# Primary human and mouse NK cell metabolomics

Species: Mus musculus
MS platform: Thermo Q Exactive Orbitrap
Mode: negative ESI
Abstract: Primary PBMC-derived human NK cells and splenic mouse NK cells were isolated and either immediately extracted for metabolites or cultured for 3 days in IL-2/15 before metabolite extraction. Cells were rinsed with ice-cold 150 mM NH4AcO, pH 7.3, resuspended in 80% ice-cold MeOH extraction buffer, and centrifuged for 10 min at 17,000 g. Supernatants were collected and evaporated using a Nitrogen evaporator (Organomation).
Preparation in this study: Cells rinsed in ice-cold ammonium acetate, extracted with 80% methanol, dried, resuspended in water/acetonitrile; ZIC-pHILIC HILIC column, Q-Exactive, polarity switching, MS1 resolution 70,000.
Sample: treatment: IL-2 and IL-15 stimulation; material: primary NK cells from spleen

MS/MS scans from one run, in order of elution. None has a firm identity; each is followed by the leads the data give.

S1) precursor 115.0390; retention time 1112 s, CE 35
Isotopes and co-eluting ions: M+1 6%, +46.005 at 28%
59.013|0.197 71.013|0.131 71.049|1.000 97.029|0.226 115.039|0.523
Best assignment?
Mass differences fit H2O to 97.029, CO2 to 71.049. Likely formula C5H8O3 ([M-H]-, ion C5H7O3-).
Chance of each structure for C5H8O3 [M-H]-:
  5-oxopentanoate, O=CCCCC(=O)O 0.18
  Levulinic acid, CC(=O)CCC(=O)O 0.07
  4-hydroxypent-2-enoic acid, CC(O)C=CC(=O)O 0.06
  2-Methylacetoacetic acid, CC(=O)C(C)C(=O)O 0.04
  5-hydroxypent-4-enoic acid, O=C(O)CCC=CO (in silico) 0.03
  something else 0.62

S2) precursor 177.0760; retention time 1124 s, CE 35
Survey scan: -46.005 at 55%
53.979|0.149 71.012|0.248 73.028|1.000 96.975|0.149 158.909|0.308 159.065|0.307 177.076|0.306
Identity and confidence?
Mass differences fit H2O to 159.065. Fragments: 159.065 C7H11O4-, 73.028 C3H5O2-, 71.012 C3H3O2-. Best ion formula, uncertain: C7H13O5-.

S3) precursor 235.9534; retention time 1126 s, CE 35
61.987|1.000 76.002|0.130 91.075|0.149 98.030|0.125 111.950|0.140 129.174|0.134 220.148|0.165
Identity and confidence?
Tentative formulas, best first: C7H4Cl2NO4-, score 0.22.

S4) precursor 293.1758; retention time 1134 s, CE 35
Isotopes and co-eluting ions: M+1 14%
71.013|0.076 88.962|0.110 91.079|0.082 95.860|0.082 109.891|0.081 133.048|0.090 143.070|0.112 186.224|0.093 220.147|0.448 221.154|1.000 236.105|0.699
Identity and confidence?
Assigned ions: 221.154 C14H21O2-, 143.070 C7H11O3-, 71.013 C3H3O2-. Tentatively CC(C)(C)C1=CC(O)(CCC(=O)O)C=C(C(C)(C)C)C1=O or a related isomer (C17H26O4, [M-H]-).
Chance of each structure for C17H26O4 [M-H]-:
  CC(C)(C)C1=CC(O)(CCC(=O)O)C=C(C(C)(C)C)C1=O 0.33
  2-(3,5-ditert-butyl-4-hydroxyphenoxy)propanoic acid, CC(Oc1cc(C(C)(C)C)c(O)c(C(C)(C)C)c1)C(=O)O 0.10
  something else 0.57

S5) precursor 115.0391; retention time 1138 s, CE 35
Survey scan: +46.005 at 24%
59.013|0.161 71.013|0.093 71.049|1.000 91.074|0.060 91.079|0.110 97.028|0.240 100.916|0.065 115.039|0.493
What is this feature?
Mass differences fit H2O to 97.028, CO2 to 71.049. Assigned ions: 97.028 C5H5O2-, 71.049 C4H7O-, 71.013 C3H3O2-, 59.013 C2H3O2-. Likely formula C5H8O3 ([M-H]-, ion C5H7O3-).
Chance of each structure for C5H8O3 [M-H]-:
  5-oxopentanoate, O=CCCCC(=O)O 0.18
  Levulinic acid, CC(=O)CCC(=O)O 0.07
  4-hydroxypent-2-enoic acid, CC(O)C=CC(=O)O 0.06
  2-Methylacetoacetic acid, CC(=O)C(C)C(=O)O 0.04
  5-hydroxypent-4-enoic acid, O=C(O)CCC=CO (in silico) 0.03
  something else 0.62

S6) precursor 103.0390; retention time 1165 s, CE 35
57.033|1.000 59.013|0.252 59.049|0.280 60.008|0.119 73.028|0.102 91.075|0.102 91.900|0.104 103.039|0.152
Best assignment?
Mass differences fit CH2O to 73.028, CO2 to 59.049, CH2O2 to 57.033. By mass alone: 73.028 C3H5O2-, 59.049 C3H7O-, 59.013 C2H3O2-, 57.033 C3H5O-. Tentative formulas, best first: C4H7O3-, score 0.77.

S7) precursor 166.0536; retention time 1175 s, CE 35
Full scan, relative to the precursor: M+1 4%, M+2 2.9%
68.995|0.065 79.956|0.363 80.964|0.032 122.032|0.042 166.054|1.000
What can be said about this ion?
Tentative formulas, best first: C5H12NO3S-, score 0.55. The first would be C5H13NO3S as [M-H]-.

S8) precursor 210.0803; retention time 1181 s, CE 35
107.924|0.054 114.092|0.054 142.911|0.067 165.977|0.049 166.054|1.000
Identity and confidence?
Tentative formulas, best first: C7H16NO4S-, score 0.45.

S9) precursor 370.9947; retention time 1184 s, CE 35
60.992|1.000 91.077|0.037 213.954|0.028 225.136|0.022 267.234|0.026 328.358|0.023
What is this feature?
Tentative formulas, best first: C10H13O11P2-, score 0.26.

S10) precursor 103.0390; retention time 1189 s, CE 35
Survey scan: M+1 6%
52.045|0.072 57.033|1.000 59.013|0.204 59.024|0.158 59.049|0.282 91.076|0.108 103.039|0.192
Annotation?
Mass differences fit CO2 to 59.049, CH2O2 to 57.033. By mass alone: 59.049 C3H7O-, 59.013 C2H3O2-, 57.033 C3H5O-. Tentative formulas, best first: C4H7O3-, score 0.80.

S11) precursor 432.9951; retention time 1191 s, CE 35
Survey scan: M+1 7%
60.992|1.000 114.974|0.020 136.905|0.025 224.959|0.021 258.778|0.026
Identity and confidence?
Tentative formulas, best first: C11H15O14P2-, score 0.45.

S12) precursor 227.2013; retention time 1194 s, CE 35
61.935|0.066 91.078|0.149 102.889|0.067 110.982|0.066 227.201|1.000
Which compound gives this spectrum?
Best ion formula, uncertain: C14H27O2-. The spectrum may be mixed.

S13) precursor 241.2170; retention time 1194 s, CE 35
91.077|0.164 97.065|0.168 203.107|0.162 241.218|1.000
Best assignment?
Main product ions: 97.065 C6H9O-, 91.077 C4H11O2-. Best ion formula, uncertain: C15H29O2-.
Chance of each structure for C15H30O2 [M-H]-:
  Hexyl nonanoate, CCCCCCCCC(=O)OCCCCCC 0.34
  something else 0.66

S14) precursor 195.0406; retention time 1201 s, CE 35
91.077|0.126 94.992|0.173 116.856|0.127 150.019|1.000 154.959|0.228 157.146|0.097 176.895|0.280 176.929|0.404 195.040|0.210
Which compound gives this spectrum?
Mass differences fit CH3NO to 150.019. Best ion formula, uncertain: C8H7N2O4-. The spectrum may be mixed.

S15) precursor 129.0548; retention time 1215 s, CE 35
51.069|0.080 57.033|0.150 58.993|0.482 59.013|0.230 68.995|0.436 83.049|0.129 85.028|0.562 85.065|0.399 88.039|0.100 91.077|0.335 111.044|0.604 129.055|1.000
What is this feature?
Mass differences fit H2O to 111.044, CO2 to 85.065. Best ion formula, uncertain: C6H9O3-. The spectrum may be mixed.

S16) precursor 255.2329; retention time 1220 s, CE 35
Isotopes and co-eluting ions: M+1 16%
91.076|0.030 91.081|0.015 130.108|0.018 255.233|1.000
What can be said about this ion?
Best ion formula, uncertain: C16H31O2-.
